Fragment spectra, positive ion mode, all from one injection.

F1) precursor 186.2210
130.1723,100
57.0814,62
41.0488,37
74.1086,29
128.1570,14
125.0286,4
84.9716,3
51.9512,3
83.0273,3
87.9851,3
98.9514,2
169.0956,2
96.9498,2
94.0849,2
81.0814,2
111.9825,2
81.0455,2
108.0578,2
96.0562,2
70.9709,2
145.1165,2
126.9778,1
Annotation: Ion formula probably C12H28N+.

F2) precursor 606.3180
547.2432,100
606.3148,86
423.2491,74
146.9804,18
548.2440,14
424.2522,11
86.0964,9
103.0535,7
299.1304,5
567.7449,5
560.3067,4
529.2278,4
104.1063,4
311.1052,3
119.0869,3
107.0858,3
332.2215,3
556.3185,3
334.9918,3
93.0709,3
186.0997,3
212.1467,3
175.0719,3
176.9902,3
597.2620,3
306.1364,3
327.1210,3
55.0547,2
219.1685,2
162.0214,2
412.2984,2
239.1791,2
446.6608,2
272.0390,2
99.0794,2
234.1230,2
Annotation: Ion formula probably C30H50NNaO8P+. Class: Glycerophospholipids.
Peak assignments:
  m/z 606.3148 C30H50NNaO8P+ precursor
  m/z 547.2432 C27H41NaO8P+ (C3H9N lost)
  m/z 146.9804 C2H5NaO4P+
  m/z 103.0535 C8H7+
  m/z 86.0964 C5H12N+

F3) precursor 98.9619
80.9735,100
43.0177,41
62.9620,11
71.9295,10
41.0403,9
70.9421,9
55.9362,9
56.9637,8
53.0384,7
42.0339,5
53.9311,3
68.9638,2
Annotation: Likely inorganic or metal-containing ion.

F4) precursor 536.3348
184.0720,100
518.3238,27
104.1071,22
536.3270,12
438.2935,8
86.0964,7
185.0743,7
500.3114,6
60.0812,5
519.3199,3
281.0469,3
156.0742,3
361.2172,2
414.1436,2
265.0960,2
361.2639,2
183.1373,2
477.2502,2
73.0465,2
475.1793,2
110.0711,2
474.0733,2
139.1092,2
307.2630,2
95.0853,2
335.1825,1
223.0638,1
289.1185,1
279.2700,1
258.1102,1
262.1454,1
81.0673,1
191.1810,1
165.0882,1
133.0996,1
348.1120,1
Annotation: Tentatively the lipid LPC 18:2;O (C26H50NO8P, [M+H]+).
Peak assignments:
  m/z 518.3238 C26H49NO7P+ (H2O lost)
  m/z 500.3114 C26H47NO6P+ (2 H2O lost)
  m/z 438.2935 C21H45NO6P+ (C5H6O2 lost)
  m/z 184.0720 C5H15NO4P+
  m/z 104.1071 C5H14NO+
  m/z 86.0964 C5H12N+
  m/z 60.0812 C3H10N+

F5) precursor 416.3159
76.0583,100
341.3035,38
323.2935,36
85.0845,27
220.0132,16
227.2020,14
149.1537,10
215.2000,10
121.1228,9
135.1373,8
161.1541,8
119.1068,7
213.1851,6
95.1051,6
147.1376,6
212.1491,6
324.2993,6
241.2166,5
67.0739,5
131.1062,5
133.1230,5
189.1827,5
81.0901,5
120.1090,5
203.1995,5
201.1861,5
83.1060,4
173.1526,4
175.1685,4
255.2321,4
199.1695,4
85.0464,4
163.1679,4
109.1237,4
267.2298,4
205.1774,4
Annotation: Fragments with one fitting formula: 161.1541 C9H21O2+, 147.1376 C8H19O2+, 133.1230 C7H17O2+, 119.1068 C6H15O2+. Formula: undetermined. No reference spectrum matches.

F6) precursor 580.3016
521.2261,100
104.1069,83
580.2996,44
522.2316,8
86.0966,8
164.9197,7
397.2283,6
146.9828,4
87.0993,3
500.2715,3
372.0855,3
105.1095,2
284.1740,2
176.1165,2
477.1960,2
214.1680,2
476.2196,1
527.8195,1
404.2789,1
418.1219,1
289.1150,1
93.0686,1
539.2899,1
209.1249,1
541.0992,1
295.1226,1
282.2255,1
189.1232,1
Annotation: Ion C28H48NNaO8P+, likely [M+Na]+ of C28H48NO8P; structure open. Class: Glycerophospholipids.
Peak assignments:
  m/z 580.2996 C28H48NNaO8P+ precursor
  m/z 521.2261 C25H39NaO8P+ (C3H9N lost)
  m/z 104.1069 C5H14NO+
  m/z 86.0966 C5H12N+

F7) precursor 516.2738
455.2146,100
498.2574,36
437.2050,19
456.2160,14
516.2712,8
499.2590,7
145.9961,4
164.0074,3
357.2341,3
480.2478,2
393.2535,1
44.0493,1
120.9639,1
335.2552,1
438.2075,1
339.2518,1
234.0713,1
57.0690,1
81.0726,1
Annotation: Ion formula probably C23H44NNaO8P+.
Peak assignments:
  m/z 516.2712 C23H44NNaO8P+ precursor
  m/z 498.2574 C23H42NNaO7P+ (H2O lost)
  m/z 455.2146 C21H37NaO7P+ (C2H7NO lost)

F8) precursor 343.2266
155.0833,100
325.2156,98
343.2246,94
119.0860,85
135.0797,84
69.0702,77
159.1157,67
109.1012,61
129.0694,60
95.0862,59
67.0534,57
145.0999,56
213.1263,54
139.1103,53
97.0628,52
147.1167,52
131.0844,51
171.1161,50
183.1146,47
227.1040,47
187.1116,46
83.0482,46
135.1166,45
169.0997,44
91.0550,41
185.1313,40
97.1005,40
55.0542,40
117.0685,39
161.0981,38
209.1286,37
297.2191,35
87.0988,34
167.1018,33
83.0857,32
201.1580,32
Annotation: Composition C22H31O3+; not identified further.
Structure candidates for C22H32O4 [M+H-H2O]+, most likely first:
  Iloprost, CC#CCC(C)C(O)C=CC1C(O)CC2CC(=CCCCC(=O)O)CC21 (0.30)
  not listed (0.70)
Peak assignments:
  m/z 343.2246 C22H31O3+ precursor
  m/z 325.2156 C22H29O2+ (H2O lost)
  m/z 297.2191 C21H29O+ (CH2O2 lost)
  m/z 213.1263 C15H17O+
  m/z 187.1116 C13H15O+
  m/z 185.1313 C14H17+
  m/z 171.1161 C13H15+
  m/z 169.0997 C13H13+
  m/z 159.1157 C12H15+
  m/z 147.1167 C11H15+
  m/z 145.0999 C11H13+
  m/z 139.1103 C9H15O+
  m/z 135.1166 C10H15+
  m/z 135.0797 C9H11O+
  m/z 131.0844 C10H11+
  m/z 129.0694 C10H9+
  m/z 119.0860 C9H11+
  m/z 117.0685 C9H9+
  m/z 109.1012 C8H13+
  m/z 97.1005 C7H13+
  m/z 95.0862 C7H11+
  m/z 91.0550 C7H7+
  m/z 83.0857 C6H11+
  m/z 83.0482 C5H7O+
  m/z 69.0702 C5H9+
  m/z 67.0534 C5H7+
  m/z 55.0542 C4H7+

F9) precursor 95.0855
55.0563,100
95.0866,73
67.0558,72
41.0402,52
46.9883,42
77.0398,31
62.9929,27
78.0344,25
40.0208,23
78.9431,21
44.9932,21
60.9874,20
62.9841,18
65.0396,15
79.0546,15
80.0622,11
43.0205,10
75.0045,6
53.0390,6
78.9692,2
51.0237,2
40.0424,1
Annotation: Ion formula probably C7H11+. The call may need more than this one scan. Much of the strong signal is not assigned to this ion.

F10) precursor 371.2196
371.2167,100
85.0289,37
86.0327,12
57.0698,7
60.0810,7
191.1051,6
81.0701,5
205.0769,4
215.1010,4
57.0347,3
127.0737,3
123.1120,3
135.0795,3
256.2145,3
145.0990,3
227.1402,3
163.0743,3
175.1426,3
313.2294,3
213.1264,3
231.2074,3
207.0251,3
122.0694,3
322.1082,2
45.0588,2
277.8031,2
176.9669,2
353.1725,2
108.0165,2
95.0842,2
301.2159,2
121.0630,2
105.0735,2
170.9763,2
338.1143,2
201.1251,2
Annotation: Fragments with one fitting formula: 85.0289 C4H5O2+, 81.0701 C6H9+, 60.0810 C3H10N+, 57.0698 C4H9+. Formula: undetermined. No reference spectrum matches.

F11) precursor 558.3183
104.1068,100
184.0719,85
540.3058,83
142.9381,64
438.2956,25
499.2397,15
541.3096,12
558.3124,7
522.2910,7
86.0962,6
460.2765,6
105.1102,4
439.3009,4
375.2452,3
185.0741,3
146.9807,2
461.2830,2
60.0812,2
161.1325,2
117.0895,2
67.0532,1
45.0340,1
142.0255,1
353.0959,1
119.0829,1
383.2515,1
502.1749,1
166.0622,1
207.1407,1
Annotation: Tentatively the lipid LPC 20:5;O (C28H48NO8P, [M+H]+).
Peak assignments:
  m/z 558.3124 C28H49NO8P+ precursor
  m/z 540.3058 C28H47NO7P+ (H2O lost)
  m/z 438.2956 C21H45NO6P+
  m/z 184.0719 C5H15NO4P+
  m/z 104.1068 C5H14NO+
  m/z 86.0962 C5H12N+

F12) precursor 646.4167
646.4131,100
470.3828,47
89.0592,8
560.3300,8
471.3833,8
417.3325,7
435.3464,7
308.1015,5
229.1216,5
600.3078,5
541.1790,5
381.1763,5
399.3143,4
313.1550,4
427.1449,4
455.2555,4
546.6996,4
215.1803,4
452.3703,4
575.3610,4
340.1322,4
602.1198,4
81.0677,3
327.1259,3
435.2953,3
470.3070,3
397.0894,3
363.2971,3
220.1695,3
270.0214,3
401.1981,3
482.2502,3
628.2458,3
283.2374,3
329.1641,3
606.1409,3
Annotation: Precursor loses C6H8O6 to 470.3828. Fragments with one fitting formula: 89.0592 C4H9O2+. Formula: undetermined. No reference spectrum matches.

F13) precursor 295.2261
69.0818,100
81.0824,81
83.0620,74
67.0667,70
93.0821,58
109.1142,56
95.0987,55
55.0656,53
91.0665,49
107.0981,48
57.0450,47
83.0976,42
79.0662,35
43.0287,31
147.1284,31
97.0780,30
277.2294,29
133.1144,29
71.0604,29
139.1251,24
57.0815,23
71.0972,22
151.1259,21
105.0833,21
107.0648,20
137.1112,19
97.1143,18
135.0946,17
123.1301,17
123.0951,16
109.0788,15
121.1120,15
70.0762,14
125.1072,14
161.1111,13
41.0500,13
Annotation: Composition C18H31O3+; not identified further. This scan alone may not settle the call. Much of the strong signal is not assigned to this ion.

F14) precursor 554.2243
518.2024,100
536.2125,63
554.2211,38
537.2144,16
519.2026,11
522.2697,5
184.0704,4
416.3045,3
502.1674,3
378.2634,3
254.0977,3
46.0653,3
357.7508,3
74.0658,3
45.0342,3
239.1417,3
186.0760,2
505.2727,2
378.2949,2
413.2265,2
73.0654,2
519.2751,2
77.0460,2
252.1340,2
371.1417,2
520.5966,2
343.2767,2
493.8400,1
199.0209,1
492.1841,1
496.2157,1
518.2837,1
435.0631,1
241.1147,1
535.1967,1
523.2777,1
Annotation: Precursor loses H2O to 536.2125, 2 H2O to 518.2024. Formula: undetermined. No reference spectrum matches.

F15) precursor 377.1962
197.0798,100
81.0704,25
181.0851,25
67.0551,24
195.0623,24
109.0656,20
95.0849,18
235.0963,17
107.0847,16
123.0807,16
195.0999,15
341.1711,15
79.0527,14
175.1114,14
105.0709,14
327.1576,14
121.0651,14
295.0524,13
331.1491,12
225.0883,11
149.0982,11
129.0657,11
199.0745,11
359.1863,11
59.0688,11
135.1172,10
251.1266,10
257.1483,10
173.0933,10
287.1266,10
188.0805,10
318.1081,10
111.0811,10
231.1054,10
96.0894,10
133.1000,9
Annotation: Ion formula probably C21H29O6+.
Peak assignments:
  m/z 359.1863 C21H27O5+ (H2O lost)
  m/z 327.1576 C20H23O4+ (CH6O2 lost)
  m/z 287.1266 C17H19O4+ (C4H10O2 lost)
  m/z 251.1266 C14H19O4+
  m/z 235.0963 C13H15O4+
  m/z 199.0745 C13H11O2+
  m/z 197.0798 C10H13O4+
  m/z 195.0999 C11H15O3+
  m/z 181.0851 C10H13O3+
  m/z 175.1114 C12H15O+
  m/z 135.1172 C10H15+
  m/z 133.1000 C10H13+
  m/z 123.0807 C8H11O+
  m/z 121.0651 C8H9O+
  m/z 111.0811 C7H11O+
  m/z 109.0656 C7H9O+
  m/z 107.0847 C8H11+
  m/z 105.0709 C8H9+
  m/z 95.0849 C7H11+
  m/z 81.0704 C6H9+
  m/z 67.0551 C5H7+

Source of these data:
Source: Homo sapiens
Instrument: 6545 Q-TOF LC/MS
Title: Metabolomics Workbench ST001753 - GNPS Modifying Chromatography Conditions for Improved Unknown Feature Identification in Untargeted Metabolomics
Keywords: GNPS
